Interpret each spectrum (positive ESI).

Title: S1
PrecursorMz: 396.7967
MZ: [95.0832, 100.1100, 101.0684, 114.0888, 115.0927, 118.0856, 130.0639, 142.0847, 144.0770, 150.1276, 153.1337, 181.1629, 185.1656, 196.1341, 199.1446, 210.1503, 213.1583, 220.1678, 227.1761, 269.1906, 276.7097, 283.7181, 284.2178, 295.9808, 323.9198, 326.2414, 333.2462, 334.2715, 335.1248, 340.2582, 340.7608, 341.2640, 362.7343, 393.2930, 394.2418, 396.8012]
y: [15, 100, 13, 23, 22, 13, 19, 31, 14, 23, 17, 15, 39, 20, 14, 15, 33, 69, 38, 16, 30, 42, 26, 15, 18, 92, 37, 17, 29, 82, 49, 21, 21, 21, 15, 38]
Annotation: Fragments with one fitting formula: 150.1276 C10H16N+, 118.0856 C5H12NO2+, 100.1100 C6H14N+. Eluted at 9.3 min.

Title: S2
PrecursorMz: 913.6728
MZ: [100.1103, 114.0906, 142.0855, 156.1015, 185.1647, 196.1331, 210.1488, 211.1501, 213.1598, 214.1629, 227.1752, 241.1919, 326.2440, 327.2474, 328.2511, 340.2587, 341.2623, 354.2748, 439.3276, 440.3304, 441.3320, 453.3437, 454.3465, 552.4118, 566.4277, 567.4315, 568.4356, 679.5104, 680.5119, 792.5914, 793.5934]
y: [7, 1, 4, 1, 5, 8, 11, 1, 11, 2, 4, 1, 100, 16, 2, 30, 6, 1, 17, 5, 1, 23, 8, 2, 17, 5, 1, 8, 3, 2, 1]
ann: ["C6H14N+", null, null, null, "C10H21N2O+", "C11H18NO2+", "C12H20NO2+", null, "C11H21N2O2+", null, null, null, null, null, null, null, null, null, null, null, null, null, null, null, null, null, null, null, null, null, null]
Annotation: C50H89N8O7+; most likely C50H88N8O7 as [M+H]+. No structure assigned. A better scan would help confirm this. Eluted at 9.3 min.
Possible structures for C50H88N8O7 [M+H]+ (probability): CC(C)C(NC(=O)C(C(C)C)N(C)C)C(=O)N(C)C(C(=O)N(C)C(C(=O)N(C)C(C(=O)N(C)C(C(=O)N(C)C(C(=O)NCCc1ccccc1)C(C)C)C(C)C)C(C)C)C(C)C)C(C)C (in silico) (10%); CNC(CC(C)C)C(=O)N(C)C(C(=O)NC(C(=O)N(C)C(C(=O)N(C)C(C(=O)N(C)C(C(=O)N(C)C(C(=O)NCCc1ccccc1)C(C)C)C(C)C)C(C)C)C(C)C)C(C)C)C(C)C (5%); none of these (85%)

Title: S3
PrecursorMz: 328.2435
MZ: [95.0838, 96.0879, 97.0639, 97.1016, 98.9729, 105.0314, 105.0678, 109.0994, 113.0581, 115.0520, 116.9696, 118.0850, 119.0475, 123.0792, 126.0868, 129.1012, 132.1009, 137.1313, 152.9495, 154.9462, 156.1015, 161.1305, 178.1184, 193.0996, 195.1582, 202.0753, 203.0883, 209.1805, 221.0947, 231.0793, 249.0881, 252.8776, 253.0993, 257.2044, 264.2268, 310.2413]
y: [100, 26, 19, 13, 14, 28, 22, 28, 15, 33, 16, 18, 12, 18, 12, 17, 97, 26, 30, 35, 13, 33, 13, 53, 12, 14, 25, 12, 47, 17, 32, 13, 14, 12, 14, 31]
ann: ["C7H11+", null, "C6H9O+", "C7H13+", null, "C7H5O+", "C8H9+", "C8H13+", "C6H9O2+", "C9H7+", null, "C5H12NO2+", "C8H7O+", "C8H11O+", null, null, "C6H14NO2+", "C10H17+", null, null, "C8H14NO2+", "C12H17+", null, null, null, null, null, null, null, null, null, null, null, null, null, null]
Annotation: Ion formula probably C18H34NO4+. Eluted at 9.3 min.

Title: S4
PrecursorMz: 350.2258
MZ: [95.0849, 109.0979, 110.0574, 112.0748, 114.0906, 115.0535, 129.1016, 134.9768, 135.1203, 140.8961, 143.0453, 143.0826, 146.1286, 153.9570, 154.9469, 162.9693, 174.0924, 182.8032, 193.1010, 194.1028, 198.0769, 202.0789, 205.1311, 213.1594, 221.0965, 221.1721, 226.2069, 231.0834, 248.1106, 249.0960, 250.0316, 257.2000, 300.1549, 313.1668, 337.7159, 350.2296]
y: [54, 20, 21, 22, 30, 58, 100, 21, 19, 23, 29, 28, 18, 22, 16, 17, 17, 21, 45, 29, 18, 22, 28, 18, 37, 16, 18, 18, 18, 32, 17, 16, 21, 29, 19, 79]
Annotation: Ion formula probably C18H33NNaO4+. This ion alone may not settle the call. Much of the strong signal is not assigned to this ion. Eluted at 9.3 min.

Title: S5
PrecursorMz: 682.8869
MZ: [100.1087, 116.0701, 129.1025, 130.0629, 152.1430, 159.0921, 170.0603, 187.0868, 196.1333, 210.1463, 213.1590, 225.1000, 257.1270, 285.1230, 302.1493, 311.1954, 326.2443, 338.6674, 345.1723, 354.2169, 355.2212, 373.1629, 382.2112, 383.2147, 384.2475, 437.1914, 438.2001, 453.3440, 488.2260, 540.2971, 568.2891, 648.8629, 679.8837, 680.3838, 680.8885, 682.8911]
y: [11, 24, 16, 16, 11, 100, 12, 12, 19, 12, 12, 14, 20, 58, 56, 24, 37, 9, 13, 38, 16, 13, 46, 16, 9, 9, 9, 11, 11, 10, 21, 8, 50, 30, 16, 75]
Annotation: Fragments with one fitting formula: 152.1430 C10H18N+, 116.0701 C5H10NO2+. Eluted at 9.3 min.

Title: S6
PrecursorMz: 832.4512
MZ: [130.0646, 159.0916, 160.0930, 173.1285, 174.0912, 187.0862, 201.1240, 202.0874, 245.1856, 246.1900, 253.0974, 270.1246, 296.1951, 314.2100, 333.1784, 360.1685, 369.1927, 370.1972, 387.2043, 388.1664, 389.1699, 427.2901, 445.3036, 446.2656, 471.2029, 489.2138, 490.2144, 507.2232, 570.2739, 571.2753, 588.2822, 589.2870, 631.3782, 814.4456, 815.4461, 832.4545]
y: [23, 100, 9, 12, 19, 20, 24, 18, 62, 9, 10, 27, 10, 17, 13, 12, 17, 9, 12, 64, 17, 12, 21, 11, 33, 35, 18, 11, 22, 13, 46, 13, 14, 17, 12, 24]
ann: ["C9H8N+", "C10H11N2+", null, "C8H17N2O2+", "C11H12NO+", "C11H11N2O+", null, null, "C12H25N2O3+", null, null, null, "C15H26N3O3+", null, null, null, null, null, null, null, null, null, null, null, null, null, null, null, null, null, null, null, null, "C44H60N7O8+", null, "C44H62N7O9+ precursor"]
Annotation: Ion formula probably C44H62N7O9+. Eluted at 9.5 min.

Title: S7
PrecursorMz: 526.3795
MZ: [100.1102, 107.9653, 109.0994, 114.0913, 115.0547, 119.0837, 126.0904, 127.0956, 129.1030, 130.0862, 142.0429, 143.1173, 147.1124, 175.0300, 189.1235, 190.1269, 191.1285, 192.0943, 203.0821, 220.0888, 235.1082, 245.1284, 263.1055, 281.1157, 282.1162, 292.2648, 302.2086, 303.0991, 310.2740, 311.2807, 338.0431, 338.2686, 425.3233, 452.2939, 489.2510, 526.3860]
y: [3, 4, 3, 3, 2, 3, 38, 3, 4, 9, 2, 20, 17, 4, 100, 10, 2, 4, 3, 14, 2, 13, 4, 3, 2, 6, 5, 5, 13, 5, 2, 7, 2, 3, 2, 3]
ann: [null, null, null, null, null, null, "C7H12NO+", null, null, "C6H12NO2+", null, "C7H15N2O+", "C6H15N2O2+", null, "C8H17N2O3+", null, null, null, null, null, null, null, "C18H15O2+", null, null, "C19H34NO+", "C14H28N3O4+", null, "C19H36NO2+", null, null, "C20H36NO3+", null, null, null, "C28H52N3O6+ precursor"]
Annotation: Ion formula probably C28H52N3O6+. Eluted at 9.5 min.

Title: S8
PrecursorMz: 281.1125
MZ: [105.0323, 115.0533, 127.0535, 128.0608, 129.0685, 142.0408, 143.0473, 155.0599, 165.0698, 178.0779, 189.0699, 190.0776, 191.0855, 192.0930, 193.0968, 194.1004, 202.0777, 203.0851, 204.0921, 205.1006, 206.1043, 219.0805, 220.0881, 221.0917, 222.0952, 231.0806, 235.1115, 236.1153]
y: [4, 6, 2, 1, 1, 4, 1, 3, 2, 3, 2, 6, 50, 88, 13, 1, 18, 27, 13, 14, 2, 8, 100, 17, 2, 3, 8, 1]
ann: ["C7H5O+", "C9H7+", null, null, null, null, null, null, null, null, null, null, "C15H11+", null, null, null, null, "C16H11+", null, "C16H13+", null, "C16H11O+", null, null, null, null, "C17H15O+", null]
Annotation: Likely xenofuranone, COC1=C(c2ccccc2)C(Cc2ccccc2)OC1=O (C18H16O3, [M+H]+). A better scan would help confirm this. Eluted at 9.6 min.
Possible structures for C18H16O3 [M+H]+ (probability): xenofuranone, COC1=C(c2ccccc2)C(Cc2ccccc2)OC1=O (72%); 2-methoxy-5,5-diphenylpenta-2,4-dienoic acid, COC(=CC=C(c1ccccc1)c1ccccc1)C(=O)O (3%); none of these (25%)

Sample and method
Sample origin: Photorhabdus or Xenorhabdus
Instrument: impact
Preparation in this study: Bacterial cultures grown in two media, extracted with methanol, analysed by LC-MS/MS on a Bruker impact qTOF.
Study design: A screen of 114 Photorhabdus and Xenorhabdus strains from Thailand, each extracted with methanol after growth in two different media. The aim is to profile the secondary metabolites of the strains.
Material: bacterial culture extract
Method: Bruker impact qTOF LC-MS/MS
Extract: methanol
Dataset: PhotoXeno Thai screen
